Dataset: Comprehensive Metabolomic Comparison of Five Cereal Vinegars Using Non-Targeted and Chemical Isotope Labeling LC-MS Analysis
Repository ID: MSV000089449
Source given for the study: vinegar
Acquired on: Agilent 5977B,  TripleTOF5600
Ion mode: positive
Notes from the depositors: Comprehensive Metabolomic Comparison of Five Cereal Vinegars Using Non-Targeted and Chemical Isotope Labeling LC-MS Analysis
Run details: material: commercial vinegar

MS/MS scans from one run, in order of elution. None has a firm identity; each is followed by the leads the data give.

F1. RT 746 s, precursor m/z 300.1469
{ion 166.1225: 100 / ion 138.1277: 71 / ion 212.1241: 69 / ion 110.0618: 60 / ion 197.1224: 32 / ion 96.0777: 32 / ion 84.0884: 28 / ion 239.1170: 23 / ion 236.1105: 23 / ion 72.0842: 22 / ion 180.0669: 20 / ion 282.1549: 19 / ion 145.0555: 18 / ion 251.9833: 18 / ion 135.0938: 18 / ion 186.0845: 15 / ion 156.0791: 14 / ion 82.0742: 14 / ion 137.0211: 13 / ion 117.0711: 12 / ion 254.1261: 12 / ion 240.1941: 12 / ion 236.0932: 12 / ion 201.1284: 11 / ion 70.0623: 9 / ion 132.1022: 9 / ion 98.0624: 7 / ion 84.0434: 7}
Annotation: By mass alone: 138.1277 C9H16N+, 117.0711 C9H9+.

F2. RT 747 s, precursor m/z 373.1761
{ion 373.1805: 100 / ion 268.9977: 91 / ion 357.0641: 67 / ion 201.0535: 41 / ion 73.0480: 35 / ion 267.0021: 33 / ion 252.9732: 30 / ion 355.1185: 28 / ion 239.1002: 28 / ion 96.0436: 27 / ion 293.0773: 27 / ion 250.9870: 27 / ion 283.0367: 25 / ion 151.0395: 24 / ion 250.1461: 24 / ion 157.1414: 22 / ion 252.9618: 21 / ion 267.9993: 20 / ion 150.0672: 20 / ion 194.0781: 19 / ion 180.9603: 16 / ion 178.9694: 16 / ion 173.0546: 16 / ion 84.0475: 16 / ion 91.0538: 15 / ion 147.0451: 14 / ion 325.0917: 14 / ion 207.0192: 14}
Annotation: By mass alone: 91.0538 C7H7+. Commonly read as 91.0538 (benzyl or tropylium), though other structures fit.

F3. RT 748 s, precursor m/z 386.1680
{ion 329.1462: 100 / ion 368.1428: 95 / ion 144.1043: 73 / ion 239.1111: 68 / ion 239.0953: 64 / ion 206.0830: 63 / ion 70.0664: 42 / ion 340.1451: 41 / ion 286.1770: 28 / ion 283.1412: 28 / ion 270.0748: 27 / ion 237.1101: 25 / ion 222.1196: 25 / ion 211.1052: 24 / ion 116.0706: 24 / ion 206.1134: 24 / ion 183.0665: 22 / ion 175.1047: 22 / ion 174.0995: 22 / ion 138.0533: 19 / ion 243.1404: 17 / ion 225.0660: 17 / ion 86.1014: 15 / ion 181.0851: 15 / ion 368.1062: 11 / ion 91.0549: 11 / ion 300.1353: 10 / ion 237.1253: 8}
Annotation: By mass alone: 116.0706 C5H10NO2+, 91.0549 C7H7+.

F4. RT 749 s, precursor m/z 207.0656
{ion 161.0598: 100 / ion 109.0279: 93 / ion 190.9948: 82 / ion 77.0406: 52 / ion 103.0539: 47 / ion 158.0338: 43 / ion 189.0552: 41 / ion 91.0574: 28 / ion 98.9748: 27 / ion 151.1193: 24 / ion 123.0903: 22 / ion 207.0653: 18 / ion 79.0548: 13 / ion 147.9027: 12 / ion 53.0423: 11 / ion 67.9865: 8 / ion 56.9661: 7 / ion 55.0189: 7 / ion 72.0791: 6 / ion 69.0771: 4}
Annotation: Ion formula probably C11H11O4+.

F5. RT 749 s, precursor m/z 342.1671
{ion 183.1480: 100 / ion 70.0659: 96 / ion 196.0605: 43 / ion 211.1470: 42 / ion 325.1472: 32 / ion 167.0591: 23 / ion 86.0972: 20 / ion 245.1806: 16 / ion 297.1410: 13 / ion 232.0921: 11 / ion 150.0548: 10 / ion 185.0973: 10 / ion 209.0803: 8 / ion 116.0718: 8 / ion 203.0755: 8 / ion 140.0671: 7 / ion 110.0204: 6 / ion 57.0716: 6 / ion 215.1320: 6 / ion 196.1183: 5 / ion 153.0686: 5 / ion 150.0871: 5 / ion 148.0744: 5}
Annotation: By mass alone: 116.0718 C5H10NO2+, 86.0972 C5H12N+, 70.0659 C4H8N+. Commonly read as 86.0972 (leucine or isoleucine immonium), 70.0659 (proline immonium), though other structures fit.

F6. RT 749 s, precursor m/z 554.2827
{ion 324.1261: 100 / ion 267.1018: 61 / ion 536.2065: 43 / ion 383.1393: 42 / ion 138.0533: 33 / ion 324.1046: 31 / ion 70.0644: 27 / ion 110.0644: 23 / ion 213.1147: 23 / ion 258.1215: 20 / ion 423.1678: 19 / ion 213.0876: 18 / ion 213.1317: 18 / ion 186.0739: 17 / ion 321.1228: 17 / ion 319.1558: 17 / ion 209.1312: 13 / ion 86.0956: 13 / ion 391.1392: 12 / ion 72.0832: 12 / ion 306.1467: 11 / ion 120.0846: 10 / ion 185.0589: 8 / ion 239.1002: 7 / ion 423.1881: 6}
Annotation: By mass alone: 86.0956 C5H12N+, 70.0644 C4H8N+. Commonly read as 70.0644 (proline immonium), though other structures fit.

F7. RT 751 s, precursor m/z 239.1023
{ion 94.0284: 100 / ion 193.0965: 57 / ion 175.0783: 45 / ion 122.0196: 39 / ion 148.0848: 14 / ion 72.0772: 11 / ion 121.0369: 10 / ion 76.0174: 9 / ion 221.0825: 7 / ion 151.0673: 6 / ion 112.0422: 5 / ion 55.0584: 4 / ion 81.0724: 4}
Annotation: C11H15N2O4+; most likely C11H14N2O4 as [M+H]+. No structure assigned. Class: Carboxylic acids and derivatives. Confidence 0.86.
Annotated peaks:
  94.0284 C5H4NO+ loss of C6H11NO3
  193.0965 C10H13N2O2+ loss of CH2O2

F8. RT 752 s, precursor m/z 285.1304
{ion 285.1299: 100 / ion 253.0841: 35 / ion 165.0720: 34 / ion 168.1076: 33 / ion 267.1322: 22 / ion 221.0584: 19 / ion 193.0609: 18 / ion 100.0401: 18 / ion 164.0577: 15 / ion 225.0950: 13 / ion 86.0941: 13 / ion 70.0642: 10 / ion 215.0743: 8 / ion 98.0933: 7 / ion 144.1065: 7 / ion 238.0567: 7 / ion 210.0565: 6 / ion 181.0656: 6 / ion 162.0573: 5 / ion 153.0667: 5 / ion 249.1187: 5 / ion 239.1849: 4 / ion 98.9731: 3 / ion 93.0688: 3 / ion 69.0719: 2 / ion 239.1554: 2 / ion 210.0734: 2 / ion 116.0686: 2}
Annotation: By mass alone: 70.0642 C4H8N+. Commonly read as 70.0642 (proline immonium), though other structures fit.
